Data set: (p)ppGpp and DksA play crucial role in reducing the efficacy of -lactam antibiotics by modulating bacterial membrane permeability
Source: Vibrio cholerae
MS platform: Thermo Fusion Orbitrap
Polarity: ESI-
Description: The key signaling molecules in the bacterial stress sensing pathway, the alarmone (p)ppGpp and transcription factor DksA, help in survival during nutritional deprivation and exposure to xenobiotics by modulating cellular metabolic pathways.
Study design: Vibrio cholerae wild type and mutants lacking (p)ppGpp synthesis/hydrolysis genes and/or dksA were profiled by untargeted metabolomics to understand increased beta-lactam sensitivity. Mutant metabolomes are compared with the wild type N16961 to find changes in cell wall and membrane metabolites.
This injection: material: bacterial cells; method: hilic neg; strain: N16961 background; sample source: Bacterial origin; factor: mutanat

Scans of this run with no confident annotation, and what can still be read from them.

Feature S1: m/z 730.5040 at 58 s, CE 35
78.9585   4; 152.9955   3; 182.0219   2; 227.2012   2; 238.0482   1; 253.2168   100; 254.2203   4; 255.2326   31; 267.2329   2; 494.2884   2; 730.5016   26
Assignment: Tentatively the lipid PE 34:2;O (C39H74NO9P, [M-H]-). (p = 0.52)

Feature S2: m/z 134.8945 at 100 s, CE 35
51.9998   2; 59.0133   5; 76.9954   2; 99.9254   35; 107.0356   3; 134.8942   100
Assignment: No formula scored well. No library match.

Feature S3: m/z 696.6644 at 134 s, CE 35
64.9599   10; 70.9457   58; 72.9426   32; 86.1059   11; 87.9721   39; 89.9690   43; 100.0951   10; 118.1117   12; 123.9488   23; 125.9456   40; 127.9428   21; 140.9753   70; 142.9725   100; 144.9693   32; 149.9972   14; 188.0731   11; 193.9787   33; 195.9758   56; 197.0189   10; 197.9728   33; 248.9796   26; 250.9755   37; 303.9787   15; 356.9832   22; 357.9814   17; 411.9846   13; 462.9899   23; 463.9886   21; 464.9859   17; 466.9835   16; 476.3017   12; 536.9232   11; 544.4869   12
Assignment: Reads as inorganic or metal-containing ion. (p = 0.80) The spectrum may be mixed.

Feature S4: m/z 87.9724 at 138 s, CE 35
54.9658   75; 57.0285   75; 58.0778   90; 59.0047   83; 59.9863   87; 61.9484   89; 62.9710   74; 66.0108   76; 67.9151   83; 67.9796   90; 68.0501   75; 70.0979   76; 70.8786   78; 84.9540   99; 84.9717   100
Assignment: Reads as inorganic or metal-containing ion. (p = 0.65)

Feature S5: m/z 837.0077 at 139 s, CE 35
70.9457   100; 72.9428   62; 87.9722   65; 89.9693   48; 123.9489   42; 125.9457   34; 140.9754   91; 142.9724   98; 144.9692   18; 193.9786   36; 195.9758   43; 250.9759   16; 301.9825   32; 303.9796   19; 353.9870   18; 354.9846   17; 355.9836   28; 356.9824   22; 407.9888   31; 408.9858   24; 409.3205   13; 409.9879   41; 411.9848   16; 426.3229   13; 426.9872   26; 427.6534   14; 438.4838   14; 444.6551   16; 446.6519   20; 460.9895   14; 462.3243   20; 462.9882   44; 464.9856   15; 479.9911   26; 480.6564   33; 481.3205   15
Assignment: Reads as multiply charged ion. Another ion of the same compound would help confirm this. (p = 0.90) The spectrum may be mixed.

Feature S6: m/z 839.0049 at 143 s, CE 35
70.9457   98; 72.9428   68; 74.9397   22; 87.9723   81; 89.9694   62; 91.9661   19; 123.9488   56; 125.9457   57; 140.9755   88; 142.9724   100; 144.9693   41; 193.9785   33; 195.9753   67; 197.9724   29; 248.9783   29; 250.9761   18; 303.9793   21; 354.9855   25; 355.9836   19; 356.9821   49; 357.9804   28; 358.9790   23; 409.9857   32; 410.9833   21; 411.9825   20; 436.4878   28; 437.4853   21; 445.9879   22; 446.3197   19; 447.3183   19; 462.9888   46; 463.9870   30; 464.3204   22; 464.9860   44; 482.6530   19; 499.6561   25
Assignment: Reads as multiply charged ion. Another ion of the same compound would help confirm this. (p = 0.90) The spectrum may be mixed.

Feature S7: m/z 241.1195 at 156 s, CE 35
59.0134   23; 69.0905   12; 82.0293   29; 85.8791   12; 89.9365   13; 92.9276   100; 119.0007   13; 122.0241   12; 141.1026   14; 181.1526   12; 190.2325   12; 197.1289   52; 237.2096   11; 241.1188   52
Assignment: Neutral losses: CO2 to 197.1289. Tentative composition C11H17N2O4-.

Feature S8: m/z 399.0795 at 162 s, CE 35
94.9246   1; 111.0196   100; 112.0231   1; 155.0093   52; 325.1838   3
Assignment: Ranked ion formulas (unconfirmed): C14H15N4O10- (score 0.81, explains 82%). Top candidate: [M-H]- of C14H16N4O10. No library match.

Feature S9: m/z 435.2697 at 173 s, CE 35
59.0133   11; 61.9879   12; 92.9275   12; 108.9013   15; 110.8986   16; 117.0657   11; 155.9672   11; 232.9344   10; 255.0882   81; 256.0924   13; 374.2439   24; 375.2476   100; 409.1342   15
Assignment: Neutral losses: C2H4O2 to 375.2476. Tentative composition C23H36N3O5-. The selected precursor is its M+1 isotope peak. The spectrum may be mixed.

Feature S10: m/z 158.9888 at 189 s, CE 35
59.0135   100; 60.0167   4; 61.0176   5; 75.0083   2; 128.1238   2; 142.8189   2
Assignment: Ranked ion formulas (unconfirmed): C3H8ClO3S- (score 0.11, explains 62%). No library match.

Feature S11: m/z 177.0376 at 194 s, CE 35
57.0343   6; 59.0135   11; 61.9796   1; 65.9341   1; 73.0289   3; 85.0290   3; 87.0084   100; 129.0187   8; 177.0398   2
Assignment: No formula scored well. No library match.

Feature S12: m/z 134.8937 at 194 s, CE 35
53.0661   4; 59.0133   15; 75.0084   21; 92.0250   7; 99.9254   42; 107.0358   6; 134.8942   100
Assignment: No formula scored well. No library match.

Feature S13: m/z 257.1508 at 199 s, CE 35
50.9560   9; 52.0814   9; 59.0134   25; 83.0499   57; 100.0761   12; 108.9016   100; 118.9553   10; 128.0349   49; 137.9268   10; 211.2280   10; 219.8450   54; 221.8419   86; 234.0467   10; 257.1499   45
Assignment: Ion formula C12H21N2O4-; adduct and structure open. This scan alone may not settle the call. Much of the strong signal is not assigned to this ion. The spectrum may be mixed.

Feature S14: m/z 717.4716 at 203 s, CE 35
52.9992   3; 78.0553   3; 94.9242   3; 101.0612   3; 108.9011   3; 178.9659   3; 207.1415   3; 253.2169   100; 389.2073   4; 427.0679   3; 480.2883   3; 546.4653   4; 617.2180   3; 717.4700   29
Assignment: C38H70O10P-; most likely C38H71O10P as [M-H]-. No structure assigned. This spectrum alone may not be enough to confirm it. (p = 0.70)

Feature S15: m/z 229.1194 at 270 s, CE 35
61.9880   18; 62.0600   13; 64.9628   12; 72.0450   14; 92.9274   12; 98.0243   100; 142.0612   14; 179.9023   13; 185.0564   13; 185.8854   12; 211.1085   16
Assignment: Neutral losses: H2O to 211.1085. Tentative composition C10H17N2O4-. (p = 0.82)
